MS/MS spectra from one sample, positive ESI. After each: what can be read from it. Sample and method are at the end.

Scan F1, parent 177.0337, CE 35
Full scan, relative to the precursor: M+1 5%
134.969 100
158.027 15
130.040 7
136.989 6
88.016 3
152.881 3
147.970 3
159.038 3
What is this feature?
Likely inorganic or metal-containing ion. This scan alone may not settle the call. tR 1.1 min.

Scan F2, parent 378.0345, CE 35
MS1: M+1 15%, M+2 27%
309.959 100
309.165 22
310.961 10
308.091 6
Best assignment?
Likely inorganic or metal-containing ion. tR 1.0 min.

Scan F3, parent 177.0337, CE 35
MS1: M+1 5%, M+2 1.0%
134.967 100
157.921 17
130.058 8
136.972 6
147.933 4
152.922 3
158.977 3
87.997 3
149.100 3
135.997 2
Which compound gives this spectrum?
Likely inorganic or metal-containing ion. This scan alone may not settle the call. tR 1.0 min.

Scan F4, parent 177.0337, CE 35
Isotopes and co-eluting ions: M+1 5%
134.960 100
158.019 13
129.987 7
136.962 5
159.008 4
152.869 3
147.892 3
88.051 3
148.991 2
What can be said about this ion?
Likely inorganic or metal-containing ion. This scan alone may not settle the call. tR 1.0 min.

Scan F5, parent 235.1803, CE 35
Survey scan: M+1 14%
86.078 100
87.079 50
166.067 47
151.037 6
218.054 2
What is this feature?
Tentative composition C14H23N2O+. Some main peaks are unassigned, so the spectrum may be mixed. tR 1.2 min.

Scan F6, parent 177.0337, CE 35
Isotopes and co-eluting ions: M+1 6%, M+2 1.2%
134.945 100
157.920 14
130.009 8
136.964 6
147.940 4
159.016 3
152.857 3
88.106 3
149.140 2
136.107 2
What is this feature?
Likely inorganic or metal-containing ion. This scan alone may not settle the call. tR 1.2 min.

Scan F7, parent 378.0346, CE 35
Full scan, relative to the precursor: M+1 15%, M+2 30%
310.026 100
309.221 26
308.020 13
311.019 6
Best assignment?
Likely inorganic or metal-containing ion. This scan alone may not settle the call. tR 1.2 min.

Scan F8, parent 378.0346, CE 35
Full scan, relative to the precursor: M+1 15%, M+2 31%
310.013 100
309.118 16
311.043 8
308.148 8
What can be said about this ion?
Likely inorganic or metal-containing ion. This scan alone may not settle the call. tR 1.1 min.

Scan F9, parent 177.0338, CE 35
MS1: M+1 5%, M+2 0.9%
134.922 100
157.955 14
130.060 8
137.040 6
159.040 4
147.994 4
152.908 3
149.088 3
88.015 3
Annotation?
Likely inorganic or metal-containing ion. This scan alone may not settle the call. tR 1.1 min.

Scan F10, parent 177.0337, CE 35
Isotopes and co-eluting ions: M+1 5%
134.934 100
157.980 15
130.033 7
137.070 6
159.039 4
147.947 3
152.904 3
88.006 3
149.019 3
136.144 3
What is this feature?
Likely inorganic or metal-containing ion. This scan alone may not settle the call. tR 1.2 min.

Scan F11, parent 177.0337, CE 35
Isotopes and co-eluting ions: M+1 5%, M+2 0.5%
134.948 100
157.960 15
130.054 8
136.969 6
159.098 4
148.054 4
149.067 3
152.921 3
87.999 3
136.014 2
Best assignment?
Likely inorganic or metal-containing ion. tR 1.0 min.

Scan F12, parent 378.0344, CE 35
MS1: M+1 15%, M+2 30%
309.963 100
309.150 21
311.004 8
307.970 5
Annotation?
Likely inorganic or metal-containing ion. This scan alone may not settle the call. tR 0.9 min.

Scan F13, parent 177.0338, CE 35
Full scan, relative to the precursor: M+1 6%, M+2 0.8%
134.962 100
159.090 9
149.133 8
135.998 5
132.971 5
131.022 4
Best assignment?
Likely inorganic or metal-containing ion. This scan alone may not settle the call. tR 1.3 min.

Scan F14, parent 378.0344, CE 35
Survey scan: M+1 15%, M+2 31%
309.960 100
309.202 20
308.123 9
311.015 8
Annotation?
Likely inorganic or metal-containing ion. This scan alone may not settle the call. tR 0.9 min.

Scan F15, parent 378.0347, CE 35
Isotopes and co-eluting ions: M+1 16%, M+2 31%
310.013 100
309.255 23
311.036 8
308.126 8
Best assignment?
Likely inorganic or metal-containing ion. This scan alone may not settle the call. tR 1.0 min.

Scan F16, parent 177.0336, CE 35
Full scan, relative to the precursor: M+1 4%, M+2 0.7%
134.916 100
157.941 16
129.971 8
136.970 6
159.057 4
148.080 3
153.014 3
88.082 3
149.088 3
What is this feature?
Likely inorganic or metal-containing ion. This scan alone may not settle the call. tR 0.9 min.

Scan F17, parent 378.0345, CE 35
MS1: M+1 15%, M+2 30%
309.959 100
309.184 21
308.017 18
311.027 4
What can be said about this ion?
Likely inorganic or metal-containing ion. This scan alone may not settle the call. tR 1.1 min.

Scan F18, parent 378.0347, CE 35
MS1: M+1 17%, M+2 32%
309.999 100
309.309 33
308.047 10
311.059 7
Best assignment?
Likely inorganic or metal-containing ion. This scan alone may not settle the call. tR 1.2 min.

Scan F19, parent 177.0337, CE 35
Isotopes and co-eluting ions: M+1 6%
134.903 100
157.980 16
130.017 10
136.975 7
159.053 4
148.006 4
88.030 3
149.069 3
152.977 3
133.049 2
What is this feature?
Likely inorganic or metal-containing ion. This scan alone may not settle the call. tR 0.9 min.

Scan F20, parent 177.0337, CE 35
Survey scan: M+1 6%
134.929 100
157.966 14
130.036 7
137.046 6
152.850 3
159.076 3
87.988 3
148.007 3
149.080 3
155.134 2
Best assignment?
Likely inorganic or metal-containing ion. This scan alone may not settle the call. tR 0.9 min.

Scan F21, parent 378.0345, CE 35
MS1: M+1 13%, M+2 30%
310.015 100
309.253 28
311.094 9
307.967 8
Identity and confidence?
Likely inorganic or metal-containing ion. This scan alone may not settle the call. tR 1.2 min.

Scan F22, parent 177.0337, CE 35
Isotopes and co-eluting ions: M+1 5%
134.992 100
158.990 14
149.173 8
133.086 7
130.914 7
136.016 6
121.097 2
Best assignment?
Likely inorganic or metal-containing ion. This scan alone may not settle the call. tR 1.3 min.

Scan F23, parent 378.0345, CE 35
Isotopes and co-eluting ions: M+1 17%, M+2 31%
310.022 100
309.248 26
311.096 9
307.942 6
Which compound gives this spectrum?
Likely inorganic or metal-containing ion. This scan alone may not settle the call. tR 1.3 min.

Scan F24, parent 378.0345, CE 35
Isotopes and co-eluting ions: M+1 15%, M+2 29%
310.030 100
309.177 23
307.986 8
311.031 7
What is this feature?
Likely inorganic or metal-containing ion. This scan alone may not settle the call. tR 0.9 min.

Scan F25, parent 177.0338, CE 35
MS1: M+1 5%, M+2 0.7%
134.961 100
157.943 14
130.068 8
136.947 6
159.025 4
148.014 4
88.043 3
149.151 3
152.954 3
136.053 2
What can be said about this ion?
Likely inorganic or metal-containing ion. tR 1.2 min.

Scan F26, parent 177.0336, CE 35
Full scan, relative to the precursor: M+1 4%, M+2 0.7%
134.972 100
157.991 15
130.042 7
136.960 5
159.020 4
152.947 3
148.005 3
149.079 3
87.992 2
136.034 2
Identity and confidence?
Likely inorganic or metal-containing ion. This scan alone may not settle the call. tR 0.9 min.

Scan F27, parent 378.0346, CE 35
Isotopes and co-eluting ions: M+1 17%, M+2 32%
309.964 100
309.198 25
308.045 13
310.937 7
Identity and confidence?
Likely inorganic or metal-containing ion. This scan alone may not settle the call. tR 1.0 min.

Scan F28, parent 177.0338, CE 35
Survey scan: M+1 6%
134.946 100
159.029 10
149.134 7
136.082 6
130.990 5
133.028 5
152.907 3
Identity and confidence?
Likely inorganic or metal-containing ion. This scan alone may not settle the call. tR 1.3 min.

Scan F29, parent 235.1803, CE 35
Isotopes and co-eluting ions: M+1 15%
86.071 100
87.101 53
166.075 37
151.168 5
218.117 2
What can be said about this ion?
Tentative composition C14H23N2O+. Some main peaks are unassigned, so the spectrum may be mixed. tR 1.1 min.

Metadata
Listed for the study as a whole: Jatropha curcas, blank sample
Mass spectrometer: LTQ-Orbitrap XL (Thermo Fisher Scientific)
This injection: organism: Jatropha curcas; isolate: KDRI2022_SE15_JC0002; tissue: fruit
Dataset: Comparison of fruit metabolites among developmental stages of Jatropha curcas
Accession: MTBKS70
